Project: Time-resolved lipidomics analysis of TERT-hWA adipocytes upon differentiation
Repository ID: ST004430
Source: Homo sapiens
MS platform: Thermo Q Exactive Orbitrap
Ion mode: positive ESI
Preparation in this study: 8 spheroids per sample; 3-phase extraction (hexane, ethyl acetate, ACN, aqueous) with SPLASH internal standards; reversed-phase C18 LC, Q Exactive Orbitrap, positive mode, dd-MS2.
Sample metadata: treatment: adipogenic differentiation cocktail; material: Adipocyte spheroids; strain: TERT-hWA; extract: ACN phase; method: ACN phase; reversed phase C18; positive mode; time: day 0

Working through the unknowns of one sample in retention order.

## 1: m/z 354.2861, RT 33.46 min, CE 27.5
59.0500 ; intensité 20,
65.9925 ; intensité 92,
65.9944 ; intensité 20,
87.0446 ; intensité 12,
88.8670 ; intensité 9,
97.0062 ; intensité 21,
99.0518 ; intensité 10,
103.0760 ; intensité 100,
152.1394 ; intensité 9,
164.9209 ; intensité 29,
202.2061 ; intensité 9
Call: Small ions: 103.0760 C5H11O2+, 87.0446 C4H7O2+. No formula scored well. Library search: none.

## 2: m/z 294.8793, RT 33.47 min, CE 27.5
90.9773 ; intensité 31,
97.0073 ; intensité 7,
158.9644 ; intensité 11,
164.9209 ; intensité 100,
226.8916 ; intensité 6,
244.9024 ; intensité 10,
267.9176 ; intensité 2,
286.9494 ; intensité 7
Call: Reads as inorganic or metal-containing ion. Estimated probability 0.80.

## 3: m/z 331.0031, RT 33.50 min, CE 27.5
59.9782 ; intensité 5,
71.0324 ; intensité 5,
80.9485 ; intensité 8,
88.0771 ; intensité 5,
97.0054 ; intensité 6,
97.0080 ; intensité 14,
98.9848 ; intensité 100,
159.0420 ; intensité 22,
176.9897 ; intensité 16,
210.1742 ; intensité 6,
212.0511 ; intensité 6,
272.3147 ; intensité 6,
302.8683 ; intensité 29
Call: Formula candidates: C9H12N2NaO6S2+ (score 0.09, explains 58%). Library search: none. The spectrum may be mixed.

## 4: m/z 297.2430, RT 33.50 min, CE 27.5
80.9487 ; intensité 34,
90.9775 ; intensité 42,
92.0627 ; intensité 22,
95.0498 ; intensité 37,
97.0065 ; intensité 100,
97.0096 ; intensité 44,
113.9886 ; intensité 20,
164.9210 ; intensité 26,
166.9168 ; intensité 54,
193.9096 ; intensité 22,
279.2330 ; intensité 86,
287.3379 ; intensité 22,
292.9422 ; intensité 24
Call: Precursor loses H2O to 279.2330. Ion formula C18H33O3+; adduct and structure open. This scan alone may not settle the call. Some main peaks are unassigned, so the spectrum may be mixed. The spectrum may be mixed.

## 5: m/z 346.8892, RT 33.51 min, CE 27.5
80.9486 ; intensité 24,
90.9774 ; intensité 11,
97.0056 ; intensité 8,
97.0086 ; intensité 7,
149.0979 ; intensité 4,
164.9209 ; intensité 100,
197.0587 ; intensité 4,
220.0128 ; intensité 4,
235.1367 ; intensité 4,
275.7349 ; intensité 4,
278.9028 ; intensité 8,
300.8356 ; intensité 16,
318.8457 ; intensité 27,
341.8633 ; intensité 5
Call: Reads as inorganic or metal-containing ion. Estimated probability 0.80. The spectrum may be mixed.

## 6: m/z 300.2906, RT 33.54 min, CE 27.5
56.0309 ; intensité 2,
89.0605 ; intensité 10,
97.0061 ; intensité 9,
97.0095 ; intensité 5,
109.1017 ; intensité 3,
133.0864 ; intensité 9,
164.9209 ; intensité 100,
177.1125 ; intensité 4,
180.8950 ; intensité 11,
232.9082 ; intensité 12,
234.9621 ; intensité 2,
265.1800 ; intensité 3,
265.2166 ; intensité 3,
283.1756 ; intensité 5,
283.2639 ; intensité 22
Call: Ion formula probably C18H38NO2+. Some main peaks are unassigned, so the spectrum may be mixed. The spectrum may be mixed.

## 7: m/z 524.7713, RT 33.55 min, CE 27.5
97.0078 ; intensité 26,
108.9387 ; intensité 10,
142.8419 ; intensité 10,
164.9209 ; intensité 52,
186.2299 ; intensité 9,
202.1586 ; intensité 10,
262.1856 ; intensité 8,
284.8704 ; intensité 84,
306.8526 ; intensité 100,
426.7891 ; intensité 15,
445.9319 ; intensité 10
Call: Reads as inorganic or metal-containing ion. Estimated probability 0.80.

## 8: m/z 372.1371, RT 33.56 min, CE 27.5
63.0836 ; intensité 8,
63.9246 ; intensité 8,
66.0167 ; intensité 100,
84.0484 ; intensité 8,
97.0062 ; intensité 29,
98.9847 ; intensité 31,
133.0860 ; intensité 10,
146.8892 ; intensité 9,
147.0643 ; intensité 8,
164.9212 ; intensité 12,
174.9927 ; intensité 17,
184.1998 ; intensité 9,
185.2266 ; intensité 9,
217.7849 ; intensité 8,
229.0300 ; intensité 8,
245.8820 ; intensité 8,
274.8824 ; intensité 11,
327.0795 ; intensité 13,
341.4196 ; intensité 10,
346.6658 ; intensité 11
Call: Small ions: 133.0860 C6H13O3+. No formula scored well. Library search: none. The spectrum may be mixed.
